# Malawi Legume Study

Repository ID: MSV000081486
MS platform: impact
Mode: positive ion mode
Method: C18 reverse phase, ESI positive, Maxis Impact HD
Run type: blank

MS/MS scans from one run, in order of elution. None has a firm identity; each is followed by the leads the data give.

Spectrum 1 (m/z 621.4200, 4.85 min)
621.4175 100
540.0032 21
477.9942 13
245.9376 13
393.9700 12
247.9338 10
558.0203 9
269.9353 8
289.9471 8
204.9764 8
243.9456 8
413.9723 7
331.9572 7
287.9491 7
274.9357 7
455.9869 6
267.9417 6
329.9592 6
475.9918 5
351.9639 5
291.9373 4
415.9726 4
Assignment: The ion is C30H62NaO11+. This ion alone may not settle the call.

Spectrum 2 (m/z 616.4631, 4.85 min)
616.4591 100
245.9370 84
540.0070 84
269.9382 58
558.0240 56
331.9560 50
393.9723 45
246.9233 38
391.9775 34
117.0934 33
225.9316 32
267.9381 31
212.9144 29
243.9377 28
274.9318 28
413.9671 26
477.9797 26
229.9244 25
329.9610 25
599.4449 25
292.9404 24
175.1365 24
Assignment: The ion is C30H66NO11+. This scan alone may not settle the call. Much of the strong signal is not assigned to this ion.

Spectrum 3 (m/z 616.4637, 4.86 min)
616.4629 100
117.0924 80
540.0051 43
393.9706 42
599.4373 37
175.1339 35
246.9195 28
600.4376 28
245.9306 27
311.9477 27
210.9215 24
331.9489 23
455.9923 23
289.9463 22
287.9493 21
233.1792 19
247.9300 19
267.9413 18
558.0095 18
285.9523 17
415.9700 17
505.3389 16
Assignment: Losses from the precursor: NH3 to 599.4373. The ion is C30H66NO11+. This scan alone may not settle the call. Much of the strong signal is not assigned to this ion.

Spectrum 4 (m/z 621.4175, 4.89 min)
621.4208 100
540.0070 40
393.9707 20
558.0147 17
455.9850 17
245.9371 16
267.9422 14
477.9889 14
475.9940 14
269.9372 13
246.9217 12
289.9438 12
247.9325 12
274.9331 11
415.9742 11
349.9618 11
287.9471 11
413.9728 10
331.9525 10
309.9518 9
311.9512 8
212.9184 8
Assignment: The ion is C30H62NaO11+. This ion alone may not settle the call. Much of the strong signal is not assigned to this ion.

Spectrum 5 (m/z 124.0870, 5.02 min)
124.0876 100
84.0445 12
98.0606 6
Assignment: Ion formula probably C6H10N3+. This scan alone may not settle the call.

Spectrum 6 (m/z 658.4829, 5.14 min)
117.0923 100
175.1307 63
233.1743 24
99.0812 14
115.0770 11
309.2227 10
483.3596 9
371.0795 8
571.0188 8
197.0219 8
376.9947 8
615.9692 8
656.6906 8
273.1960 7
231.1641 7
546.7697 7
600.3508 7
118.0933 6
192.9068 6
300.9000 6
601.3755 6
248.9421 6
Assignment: By mass alone: 117.0923 C6H13O2+, 99.0812 C6H11O+. Formula: undetermined. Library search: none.

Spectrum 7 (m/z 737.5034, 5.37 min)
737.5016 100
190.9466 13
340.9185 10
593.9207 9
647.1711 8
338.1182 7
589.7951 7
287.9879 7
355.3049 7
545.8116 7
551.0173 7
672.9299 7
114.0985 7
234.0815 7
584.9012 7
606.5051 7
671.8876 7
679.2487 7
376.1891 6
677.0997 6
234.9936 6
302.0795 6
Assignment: The ion is C36H74NaO13+. This ion alone may not settle the call.

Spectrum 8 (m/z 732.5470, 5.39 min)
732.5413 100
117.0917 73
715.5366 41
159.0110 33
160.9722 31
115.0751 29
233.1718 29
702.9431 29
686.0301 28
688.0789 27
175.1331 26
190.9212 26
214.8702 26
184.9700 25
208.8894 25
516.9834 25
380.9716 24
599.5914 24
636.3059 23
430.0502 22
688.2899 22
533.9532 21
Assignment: Ion formula probably C36H78NO13+. Much of the strong signal is not assigned to this ion.

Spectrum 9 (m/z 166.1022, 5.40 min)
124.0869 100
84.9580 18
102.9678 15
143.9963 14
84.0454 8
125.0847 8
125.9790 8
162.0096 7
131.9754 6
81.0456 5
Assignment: Formula: undetermined. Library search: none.

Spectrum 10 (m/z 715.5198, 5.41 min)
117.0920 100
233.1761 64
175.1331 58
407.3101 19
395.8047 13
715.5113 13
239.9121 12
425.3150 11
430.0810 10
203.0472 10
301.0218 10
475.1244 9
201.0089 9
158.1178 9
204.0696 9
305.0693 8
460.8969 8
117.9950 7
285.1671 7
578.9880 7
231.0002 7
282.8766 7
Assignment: Likely PPG (12), CC(O)COC(C)COC(C)COC(C)COC(C)COC(C)COC(C)COC(C)COC(C)COC(C)COC(C)COC(C)CO (C36H74O13, [M+H]+). Likely class: Organooxygen compounds. Estimated probability 0.85.
Ranked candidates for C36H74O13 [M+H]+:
- PPG (12), CC(O)COC(C)COC(C)COC(C)COC(C)COC(C)COC(C)COC(C)COC(C)COC(C)COC(C)COC(C)CO 0.85
- none of these 0.15

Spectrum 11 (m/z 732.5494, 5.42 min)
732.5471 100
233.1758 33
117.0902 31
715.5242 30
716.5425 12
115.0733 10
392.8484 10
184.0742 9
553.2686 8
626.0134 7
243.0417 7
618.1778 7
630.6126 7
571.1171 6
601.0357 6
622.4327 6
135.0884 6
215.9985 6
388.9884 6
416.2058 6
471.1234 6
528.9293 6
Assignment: Losses from the precursor: NH3 to 715.5242. Ion formula probably C36H78NO13+. This scan alone may not settle the call.

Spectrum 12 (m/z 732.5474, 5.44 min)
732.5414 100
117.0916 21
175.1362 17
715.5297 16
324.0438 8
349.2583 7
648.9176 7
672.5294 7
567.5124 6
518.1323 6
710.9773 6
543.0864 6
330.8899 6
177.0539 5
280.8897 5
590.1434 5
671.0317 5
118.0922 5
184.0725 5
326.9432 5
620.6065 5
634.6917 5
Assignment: Losses from the precursor: C2H4O2 to 672.5294. Ion formula probably C36H78NO13+. This scan alone may not settle the call.

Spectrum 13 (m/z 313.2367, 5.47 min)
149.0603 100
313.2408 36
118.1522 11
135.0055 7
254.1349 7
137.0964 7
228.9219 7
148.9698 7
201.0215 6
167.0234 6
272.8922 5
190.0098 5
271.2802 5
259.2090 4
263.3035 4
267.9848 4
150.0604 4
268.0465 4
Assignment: C18H33O4+; most likely C18H32O4 as [M+H]+. No structure assigned. This scan alone may not settle the call. Estimated probability 0.71.

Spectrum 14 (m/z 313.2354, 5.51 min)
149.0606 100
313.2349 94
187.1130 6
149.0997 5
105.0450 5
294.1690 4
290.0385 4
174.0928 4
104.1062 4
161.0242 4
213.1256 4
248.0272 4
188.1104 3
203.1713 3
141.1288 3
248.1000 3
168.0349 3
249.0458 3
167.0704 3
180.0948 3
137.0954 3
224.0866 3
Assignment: Ion formula probably C18H33O4+. This scan alone may not settle the call. Estimated probability 0.82.

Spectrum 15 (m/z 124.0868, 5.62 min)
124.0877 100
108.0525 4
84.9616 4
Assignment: The ion is C6H10N3+. This scan alone may not settle the call.
